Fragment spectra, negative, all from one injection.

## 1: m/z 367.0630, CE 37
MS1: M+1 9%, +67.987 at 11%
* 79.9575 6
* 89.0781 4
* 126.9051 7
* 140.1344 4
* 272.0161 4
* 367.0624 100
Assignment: Tentative composition C10H20N2NaO7S2-. This ion alone may not settle the call. It comes off at 20.4 min.

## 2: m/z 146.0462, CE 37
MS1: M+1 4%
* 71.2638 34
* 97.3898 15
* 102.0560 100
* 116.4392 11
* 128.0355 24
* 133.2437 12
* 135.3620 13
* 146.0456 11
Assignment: [M-H]- of C5H9NO4; probably glutamic acid, NC(CCC(=O)O)C(=O)O or a near isomer. Class: Carboxylic acids and derivatives. Estimated probability 0.85. It comes off at 20.5 min.
Structure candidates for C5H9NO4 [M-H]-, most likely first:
glutamic acid, NC(CCC(=O)O)C(=O)O (0.48)
not listed (0.52)
Annotated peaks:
m/z 102.0560 C4H8NO2- (CO2 lost)
m/z 128.0355 C5H6NO3- (H2O lost)
m/z 146.0456 C5H8NO4- precursor

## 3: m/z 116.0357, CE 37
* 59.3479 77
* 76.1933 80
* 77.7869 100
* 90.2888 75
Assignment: Tentative composition C4H6NO3-. This scan alone may not settle the call. Some main peaks are unassigned, so the spectrum may be mixed. It comes off at 20.7 min.

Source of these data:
Sample origin: Mus musculus
Acquired on: Thermo Q Exactive Plus Orbitrap
Run details: genotype: wild type; treatment: 5 mM glutamine resupply after glutamine-free medium; time: 60 min after glutamine; material: primary hepatocytes; chromatography: Other; HILICpak VT50 2D column (150 mm x 2.0 mm, 5 µm particle size, Shodex, Japan)
Title: GLS2KO vs WT mouse hepatocytes
